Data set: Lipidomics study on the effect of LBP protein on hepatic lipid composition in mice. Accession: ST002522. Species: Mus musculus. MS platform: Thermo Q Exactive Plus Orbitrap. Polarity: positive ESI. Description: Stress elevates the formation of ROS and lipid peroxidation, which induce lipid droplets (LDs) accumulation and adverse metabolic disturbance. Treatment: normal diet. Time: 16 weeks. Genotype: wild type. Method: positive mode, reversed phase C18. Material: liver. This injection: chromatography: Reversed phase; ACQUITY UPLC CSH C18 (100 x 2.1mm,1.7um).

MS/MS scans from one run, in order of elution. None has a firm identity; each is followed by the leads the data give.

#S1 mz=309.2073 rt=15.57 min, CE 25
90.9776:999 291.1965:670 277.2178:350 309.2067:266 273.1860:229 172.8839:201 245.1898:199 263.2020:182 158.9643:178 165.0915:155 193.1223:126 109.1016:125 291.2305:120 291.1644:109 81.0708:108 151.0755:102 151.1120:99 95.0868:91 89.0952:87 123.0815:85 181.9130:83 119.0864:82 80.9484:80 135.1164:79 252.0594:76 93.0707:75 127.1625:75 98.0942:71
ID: Tentative composition C18H29O4+. The call may need more than this one scan. The spectrum may be mixed.

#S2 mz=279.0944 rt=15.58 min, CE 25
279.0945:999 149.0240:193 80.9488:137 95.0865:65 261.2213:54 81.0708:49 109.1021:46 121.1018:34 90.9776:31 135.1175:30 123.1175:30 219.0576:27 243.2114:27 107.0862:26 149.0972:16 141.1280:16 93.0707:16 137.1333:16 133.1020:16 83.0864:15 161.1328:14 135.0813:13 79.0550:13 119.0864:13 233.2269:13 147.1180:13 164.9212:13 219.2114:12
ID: Tentative composition C18H16OP+. This scan alone may not settle the call. The spectrum may be mixed.

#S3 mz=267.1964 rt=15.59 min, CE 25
267.1968:999[C16H27O3+ (precursor)] 249.1856:872 95.0863:248[C7H11+] 239.2017:204[C15H27O2+ loss of CO] 109.1022:187[C8H13+] 221.1910:185[C15H25O+ loss of CH2O2] 81.0710:180[C6H9+] 133.1021:170[C10H13+] 151.1129:139[C10H15O+] 97.0659:137[C6H9O+] 119.0860:129[C9H11+] 109.0656:123[C7H9O+] 93.0708:122[C7H9+] 113.0973:122[C7H13O+] 123.1178:117[C9H15+] 121.1024:116[C9H13+] 123.0813:116[C8H11O+] 99.0813:115[C6H11O+] 137.0974:112[C9H13O+] 107.0864:112[C8H11+] 83.0865:109[C6H11+] 189.1657:108[C14H21+ loss of C2H6O3] 249.1542:102 203.1806:101[C15H23+ loss of CH2O2 + H2O] 169.0866:100[C9H13O3+ loss of C7H14] 231.1755:94[C16H23O+ loss of 2 H2O] 165.1284:93[C11H17O+] 231.1375:91
ID: Ion formula C16H27O3+; adduct and structure open. (p = 1.00)

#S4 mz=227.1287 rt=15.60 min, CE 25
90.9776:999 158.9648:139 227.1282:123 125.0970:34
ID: Tentative composition C12H19O4+. Some main peaks are unassigned, so the spectrum may be mixed. The spectrum may be mixed.

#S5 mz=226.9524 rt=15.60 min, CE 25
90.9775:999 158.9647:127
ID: Reads as salt cluster ion (C3HO4F3Na3+). (p = 0.97)

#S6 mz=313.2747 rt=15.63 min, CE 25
313.2747:999[C19H37O3+ (precursor)] 271.2274:510 95.0865:254[C7H11+] 81.0709:207[C6H9+] 109.1020:203[C8H13+] 83.0864:188[C6H11+] 97.1021:176[C7H13+] 217.1962:149[C16H25+ loss of C3H12O3] 123.1173:143[C9H15+] 295.2274:142 111.1176:140[C8H15+] 85.1020:123[C6H13+] 235.2075:123[C16H27O+ loss of C3H10O2] 90.9776:123 137.1331:104[C10H17+] 277.2170:97 121.1017:83[C9H13+] 135.1173:77[C10H15+] 253.2165:68 225.2216:64 271.1945:59 207.2100:55 299.2591:54 127.1125:52[C8H15O+] 99.0812:52[C6H11O+] 245.2276:50[C18H29+ loss of CH8O3] 257.2481:50 175.1494:45
ID: Ion formula C19H37O3+; adduct and structure open. Possibly formed in the source. (p = 0.99)

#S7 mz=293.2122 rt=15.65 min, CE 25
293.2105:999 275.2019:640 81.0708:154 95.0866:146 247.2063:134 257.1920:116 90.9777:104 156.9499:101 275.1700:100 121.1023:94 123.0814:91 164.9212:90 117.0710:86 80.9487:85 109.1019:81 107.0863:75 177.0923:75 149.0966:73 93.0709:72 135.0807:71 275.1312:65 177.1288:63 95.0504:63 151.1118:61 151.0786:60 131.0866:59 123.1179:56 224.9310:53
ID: Losses from the precursor: H2O to 275.2019, 2 H2O to 257.1920. By mass alone: 131.0866 C10H11+, 123.1179 C9H15+, 123.0814 C8H11O+, 121.1023 C9H13+, 117.0710 C9H9+, 109.1019 C8H13+, 107.0863 C8H11+, 95.0866 C7H11+, 95.0504 C6H7O+, 93.0709 C7H9+, 81.0708 C6H9+. No formula scored well. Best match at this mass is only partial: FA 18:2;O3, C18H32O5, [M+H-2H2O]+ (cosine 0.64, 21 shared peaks).

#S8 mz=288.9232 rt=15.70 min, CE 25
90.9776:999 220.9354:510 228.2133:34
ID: Likely inorganic or metal-containing ion. (p = 0.65)

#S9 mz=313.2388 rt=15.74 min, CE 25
271.2270:999 95.0864:489[C7H11+] 217.1963:348[C16H25+ loss of C2H8O4] 109.1023:346[C8H13+] 97.1021:338[C7H13+] 83.0864:327[C6H11+] 81.0710:281[C6H9+] 123.1177:258[C9H15+] 235.2072:258[C16H27O+ loss of C2H6O3] 90.9776:242 85.1019:241[C6H13+] 111.1173:225[C8H15+] 277.2171:211 121.1017:209[C9H13+] 295.2279:189 137.1332:151[C10H17+] 225.2223:150[C15H29O+ loss of C3H4O3] 253.2169:145 161.1328:144 127.1125:120[C8H15O+] 107.0865:120[C8H11+] 271.1943:108 141.1282:104[C9H17O+] 147.1170:104 135.1172:102[C10H15+] 207.2112:100 133.1019:99[C10H13+] 245.2273:96
ID: Ion formula C18H33O4+; adduct and structure open. (p = 0.98) The spectrum may be mixed.

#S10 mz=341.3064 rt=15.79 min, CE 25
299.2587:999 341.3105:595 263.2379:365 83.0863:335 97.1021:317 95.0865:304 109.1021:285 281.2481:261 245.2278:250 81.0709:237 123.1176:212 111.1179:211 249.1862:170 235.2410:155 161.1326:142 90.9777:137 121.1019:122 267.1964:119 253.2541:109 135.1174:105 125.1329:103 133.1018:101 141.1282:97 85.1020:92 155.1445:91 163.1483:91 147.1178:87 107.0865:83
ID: By mass alone: 155.1445 C10H19O+, 135.1174 C10H15+, 133.1018 C10H13+, 123.1176 C9H15+, 121.1019 C9H13+, 111.1179 C8H15+, 109.1021 C8H13+, 107.0865 C8H11+, 97.1021 C7H13+, 95.0865 C7H11+, 85.1020 C6H13+, 83.0863 C6H11+, 81.0709 C6H9+. No formula scored well. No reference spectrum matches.

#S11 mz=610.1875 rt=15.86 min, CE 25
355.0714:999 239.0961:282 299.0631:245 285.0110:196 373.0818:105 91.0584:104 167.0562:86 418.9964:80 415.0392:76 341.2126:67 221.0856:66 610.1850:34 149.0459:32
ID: Likely siloxane background ion. (p = 0.95)

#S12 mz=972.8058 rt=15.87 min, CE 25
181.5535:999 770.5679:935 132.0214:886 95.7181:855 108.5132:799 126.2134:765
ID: Ion formula C63H106NO6+; adduct and structure open. This scan alone may not settle the call. Some main peaks are unassigned, so the spectrum may be mixed.

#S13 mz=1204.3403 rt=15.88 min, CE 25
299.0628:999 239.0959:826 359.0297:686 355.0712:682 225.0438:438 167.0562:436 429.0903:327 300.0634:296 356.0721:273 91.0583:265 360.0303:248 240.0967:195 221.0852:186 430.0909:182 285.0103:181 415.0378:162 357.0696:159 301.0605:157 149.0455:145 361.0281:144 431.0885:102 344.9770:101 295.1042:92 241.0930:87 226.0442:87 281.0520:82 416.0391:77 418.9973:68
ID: Likely siloxane background ion. (p = 0.95)

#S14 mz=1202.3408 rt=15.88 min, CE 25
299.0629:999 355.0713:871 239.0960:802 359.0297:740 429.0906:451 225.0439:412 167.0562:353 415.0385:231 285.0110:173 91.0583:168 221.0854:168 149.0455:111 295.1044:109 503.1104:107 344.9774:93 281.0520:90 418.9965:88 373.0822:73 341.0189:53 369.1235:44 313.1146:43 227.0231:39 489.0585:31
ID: Likely siloxane background ion. (p = 0.95)

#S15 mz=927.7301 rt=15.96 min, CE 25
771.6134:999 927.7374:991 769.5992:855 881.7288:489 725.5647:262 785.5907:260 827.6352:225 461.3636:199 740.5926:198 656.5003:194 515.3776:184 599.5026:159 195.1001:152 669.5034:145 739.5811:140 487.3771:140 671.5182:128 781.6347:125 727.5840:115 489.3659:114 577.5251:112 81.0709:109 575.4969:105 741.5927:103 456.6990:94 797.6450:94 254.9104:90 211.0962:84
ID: Losses from the precursor: CH2O2 to 881.7288. By mass alone: 81.0709 C6H9+. No formula scored well. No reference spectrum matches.

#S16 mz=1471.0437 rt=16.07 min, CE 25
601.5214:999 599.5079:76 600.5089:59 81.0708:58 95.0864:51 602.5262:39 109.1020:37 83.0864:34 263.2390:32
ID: Ion formula C81H150NO17P2+; adduct and structure open. Some main peaks are unassigned, so the spectrum may be mixed.

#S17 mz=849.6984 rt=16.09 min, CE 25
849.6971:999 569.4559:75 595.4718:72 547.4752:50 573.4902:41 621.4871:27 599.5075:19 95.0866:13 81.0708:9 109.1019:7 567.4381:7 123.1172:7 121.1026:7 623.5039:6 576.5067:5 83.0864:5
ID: Ion formula C53H94NaO6+; adduct and structure open.

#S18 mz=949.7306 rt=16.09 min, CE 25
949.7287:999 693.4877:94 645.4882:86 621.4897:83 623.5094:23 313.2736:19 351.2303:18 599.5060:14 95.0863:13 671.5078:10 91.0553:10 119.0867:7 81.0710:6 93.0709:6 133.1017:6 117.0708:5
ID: Ion formula C61H98NaO6+; adduct and structure open.

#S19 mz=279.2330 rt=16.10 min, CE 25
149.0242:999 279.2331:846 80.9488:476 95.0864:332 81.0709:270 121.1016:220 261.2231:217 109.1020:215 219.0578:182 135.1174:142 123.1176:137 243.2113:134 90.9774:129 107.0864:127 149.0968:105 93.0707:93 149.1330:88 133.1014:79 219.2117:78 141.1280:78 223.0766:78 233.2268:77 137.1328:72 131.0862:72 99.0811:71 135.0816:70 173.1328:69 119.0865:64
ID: Ion formula C18H31O2+; adduct and structure open. The spectrum may be mixed.
